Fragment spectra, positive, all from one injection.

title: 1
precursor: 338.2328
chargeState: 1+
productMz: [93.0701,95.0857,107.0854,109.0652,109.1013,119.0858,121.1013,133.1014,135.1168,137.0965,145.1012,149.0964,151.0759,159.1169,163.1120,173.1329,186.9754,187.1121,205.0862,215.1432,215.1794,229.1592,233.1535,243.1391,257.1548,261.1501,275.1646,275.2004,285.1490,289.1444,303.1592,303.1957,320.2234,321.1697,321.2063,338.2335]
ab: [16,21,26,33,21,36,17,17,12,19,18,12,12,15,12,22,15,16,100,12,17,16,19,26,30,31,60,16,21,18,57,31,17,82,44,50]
label: ["C7H9+","C7H11+","C8H11+","C7H9O+","C8H13+","C9H11+","C9H13+","C10H13+","C10H15+","C9H13O+","C11H13+ (C8H19NO4 lost)","C10H13O+ (C9H19NO3 lost)","C9H11O2+ (C10H21NO2 lost)","C12H15+ (C7H17NO4 lost)","C11H15O+ (C8H17NO3 lost)","C13H17+ (C6H15NO4 lost)",null,null,null,null,"C16H23+ (C3H9NO4 lost)","C16H21O+ (C3H11NO3 lost)","C15H21O2+ (C4H11NO2 lost)","C16H19O2+ (C3H13NO2 lost)","C17H21O2+ (C2H11NO2 lost)",null,"C17H23O3+ (C2H9NO lost)","C18H27O2+ (CH5NO2 lost)",null,null,null,"C19H27O3+ (H2O + NH3 lost)",null,null,"C19H29O4+ (NH3 lost)","C19H32NO4+ precursor"]
ID: Likely formula C19H28O4 ([M+NH4]+, ion C19H32NO4+). RT 506 s.

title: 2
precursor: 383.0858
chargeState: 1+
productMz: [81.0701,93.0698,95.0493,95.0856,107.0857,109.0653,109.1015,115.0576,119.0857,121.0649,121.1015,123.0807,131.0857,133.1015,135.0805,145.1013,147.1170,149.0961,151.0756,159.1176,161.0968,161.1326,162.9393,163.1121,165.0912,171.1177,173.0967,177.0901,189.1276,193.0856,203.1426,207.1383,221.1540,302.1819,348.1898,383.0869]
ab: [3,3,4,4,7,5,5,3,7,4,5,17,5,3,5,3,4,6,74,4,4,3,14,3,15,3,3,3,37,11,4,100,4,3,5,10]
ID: Fragments with one fitting formula: 165.0912 C10H13O2+, 151.0756 C9H11O2+, 149.0961 C10H13O+, 123.0807 C8H11O+, 121.1015 C9H13+, 119.0857 C9H11+, 107.0857 C8H11+. Ranked ion formulas (unconfirmed): C18H24BrO4+ 0.15. RT 508 s.

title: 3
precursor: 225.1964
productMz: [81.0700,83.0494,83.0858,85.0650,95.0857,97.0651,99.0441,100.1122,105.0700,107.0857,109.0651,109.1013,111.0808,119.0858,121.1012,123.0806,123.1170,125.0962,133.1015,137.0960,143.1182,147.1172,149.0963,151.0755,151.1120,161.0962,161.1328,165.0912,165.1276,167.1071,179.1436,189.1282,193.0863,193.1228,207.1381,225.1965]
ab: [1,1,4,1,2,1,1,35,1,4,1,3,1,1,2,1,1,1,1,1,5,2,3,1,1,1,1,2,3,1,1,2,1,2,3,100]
label: [null,null,"C6H11+ (C7H14N2O lost)",null,"C7H11+ (C6H14N2O lost)",null,null,"C6H14N+ (C7H11NO lost)",null,"C8H11+ (C5H14N2O lost)",null,"C8H13+ (C5H12N2O lost)",null,null,"C9H13+ (C4H12N2O lost)",null,null,null,null,null,"C7H15N2O+ (C6H10 lost)","C11H15+ (C2H10N2O lost)",null,null,null,null,null,null,"C11H17O+ (C2H8N2 lost)",null,null,null,null,null,null,"C13H25N2O+ precursor"]
ID: [M+H]+ of C13H24N2O, probably Dicyclohexylurea, O=C(NC1CCCCC1)NC1CCCCC1. RT 511 s.
Possible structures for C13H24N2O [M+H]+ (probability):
  Dicyclohexylurea, O=C(NC1CCCCC1)NC1CCCCC1, p=0.80
  other, p=0.20

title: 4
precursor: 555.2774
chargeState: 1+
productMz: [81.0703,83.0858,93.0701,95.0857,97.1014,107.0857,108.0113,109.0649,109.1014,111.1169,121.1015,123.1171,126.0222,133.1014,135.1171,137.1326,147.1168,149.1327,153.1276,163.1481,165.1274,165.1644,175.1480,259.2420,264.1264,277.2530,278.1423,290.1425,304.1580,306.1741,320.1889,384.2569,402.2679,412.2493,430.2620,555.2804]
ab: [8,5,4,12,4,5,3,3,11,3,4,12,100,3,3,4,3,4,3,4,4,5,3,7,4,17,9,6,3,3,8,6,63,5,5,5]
label: ["C6H9+","C6H11+",null,"C7H11+","C7H13+","C8H11+",null,null,"C8H13+",null,"C9H13+","C9H15+","C2H8NO3S+",null,null,null,null,"C11H17+",null,null,null,"C12H21+",null,"C19H31+","C11H22NO4S+","C19H33O+","C12H24NO4S+","C13H24NO4S+",null,null,"C15H30NO4S+","C21H38NO3S+ (C3H9NO5S lost)","C21H40NO4S+ (C3H7NO4S lost)",null,"C22H40NO5S+ (C2H7NO3S lost)","C24H47N2O8S2+ precursor"]
ID: Likely formula C24H46N2O8S2 ([M+H]+, ion C24H47N2O8S2+). RT 513 s.

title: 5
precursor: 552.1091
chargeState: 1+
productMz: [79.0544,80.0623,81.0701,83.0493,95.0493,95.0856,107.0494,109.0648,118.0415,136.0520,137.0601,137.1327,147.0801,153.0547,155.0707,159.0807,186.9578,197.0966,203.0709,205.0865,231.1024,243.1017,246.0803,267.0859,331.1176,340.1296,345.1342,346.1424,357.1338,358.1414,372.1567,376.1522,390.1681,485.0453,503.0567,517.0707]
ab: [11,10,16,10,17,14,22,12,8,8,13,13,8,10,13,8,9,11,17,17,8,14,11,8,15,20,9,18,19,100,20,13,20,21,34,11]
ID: Fragments with one fitting formula: 155.0707 C8H11O3+, 153.0547 C8H9O3+, 147.0801 C10H11O+, 137.1327 C10H17+, 137.0601 C8H9O2+, 109.0648 C7H9O+, 107.0494 C7H7O+, 95.0856 C7H11+, 95.0493 C6H7O+, 83.0493 C5H7O+, 81.0701 C6H9+, 79.0544 C6H7+. RT 514 s.

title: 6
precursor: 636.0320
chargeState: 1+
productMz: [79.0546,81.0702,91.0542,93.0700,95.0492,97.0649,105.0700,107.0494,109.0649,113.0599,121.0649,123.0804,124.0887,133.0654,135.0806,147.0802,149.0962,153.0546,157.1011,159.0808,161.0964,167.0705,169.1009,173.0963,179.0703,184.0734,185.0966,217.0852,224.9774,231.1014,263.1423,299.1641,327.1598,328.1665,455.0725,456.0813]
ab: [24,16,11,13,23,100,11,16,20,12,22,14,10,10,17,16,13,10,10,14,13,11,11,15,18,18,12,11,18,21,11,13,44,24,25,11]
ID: Fragments with one fitting formula: 169.1009 C13H13+, 167.0705 C9H11O3+, 157.1011 C12H13+, 153.0546 C8H9O3+, 149.0962 C10H13O+, 147.0802 C10H11O+, 135.0806 C9H11O+, 123.0804 C8H11O+, 121.0649 C8H9O+, 113.0599 C6H9O2+, 109.0649 C7H9O+, 107.0494 C7H7O+, 105.0700 C8H9+, 97.0649 C6H9O+, 95.0492 C6H7O+, 93.0700 C7H9+, 91.0542 C7H7+, 81.0702 C6H9+, 79.0546 C6H7+. RT 517 s.

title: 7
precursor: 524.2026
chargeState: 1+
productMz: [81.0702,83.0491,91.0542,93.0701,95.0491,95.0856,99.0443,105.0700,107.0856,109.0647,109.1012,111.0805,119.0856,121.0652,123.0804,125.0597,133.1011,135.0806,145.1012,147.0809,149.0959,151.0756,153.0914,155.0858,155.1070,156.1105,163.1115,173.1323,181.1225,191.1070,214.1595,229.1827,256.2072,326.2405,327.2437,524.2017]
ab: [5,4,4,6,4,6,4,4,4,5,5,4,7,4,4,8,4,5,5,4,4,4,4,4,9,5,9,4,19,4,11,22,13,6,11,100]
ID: Fragments with one fitting formula: 173.1323 C13H17+, 163.1115 C11H15O+, 155.1070 C9H15O2+, 155.0858 C12H11+, 153.0914 C9H13O2+, 151.0756 C9H11O2+, 149.0959 C10H13O+, 145.1012 C11H13+, 135.0806 C9H11O+, 133.1011 C10H13+, 125.0597 C7H9O2+, 123.0804 C8H11O+, 121.0652 C8H9O+, 119.0856 C9H11+, 111.0805 C7H11O+, 109.1012 C8H13+, 109.0647 C7H9O+, 107.0856 C8H11+, 105.0700 C8H9+, 99.0443 C5H7O2+, 95.0856 C7H11+, 95.0491 C6H7O+, 93.0701 C7H9+, 91.0542 C7H7+, 83.0491 C5H7O+, 81.0702 C6H9+. Often a marker: 91.0542 (benzyl or tropylium); isomers are possible. RT 518 s.

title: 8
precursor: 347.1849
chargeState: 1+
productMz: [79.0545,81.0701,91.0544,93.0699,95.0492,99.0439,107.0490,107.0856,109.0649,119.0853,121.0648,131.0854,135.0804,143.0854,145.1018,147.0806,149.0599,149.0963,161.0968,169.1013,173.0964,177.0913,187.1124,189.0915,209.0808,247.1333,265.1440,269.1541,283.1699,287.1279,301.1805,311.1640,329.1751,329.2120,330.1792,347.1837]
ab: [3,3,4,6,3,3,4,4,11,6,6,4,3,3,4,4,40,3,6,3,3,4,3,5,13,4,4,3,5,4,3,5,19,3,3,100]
label: ["C6H7+","C6H9+","C7H7+","C7H9+","C6H7O+","C5H7O2+","C7H7O+","C8H11+","C7H9O+","C9H11+","C8H9O+","C10H11+","C9H11O+","C11H11+","C11H13+","C10H11O+","C9H9O2+ (C11H18O3 lost)","C10H13O+ (C10H14O4 lost)","C11H13O+ (C9H14O4 lost)","C13H13+ (C7H14O5 lost)","C12H13O+ (C8H14O4 lost)","C11H13O2+ (C9H14O3 lost)","C13H15O+ (C7H12O4 lost)","C12H13O2+ (C8H14O3 lost)","C11H13O4+ (C9H14O lost)","C15H19O3+ (C5H8O2 lost)","C15H21O4+ (C5H6O lost)","C18H21O2+ (C2H6O3 lost)","C19H23O2+ (CH2O2 + H2O lost)","C17H19O4+ (C3H8O lost)","C19H25O3+ (CH2O2 lost)","C20H23O3+ (2 H2O lost)","C20H25O4+ (H2O lost)",null,null,"C20H27O5+ precursor"]
ID: The ion is C20H27O5+. A better scan would help confirm this. RT 521 s.

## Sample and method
Source given for the study: Ocean Environmental Samples
Mass spectrometer: Q Exactive
Run details: method: Q Exactive LC-MS
Data set: 220420 PlumesBlooms EnvMetabOrbi
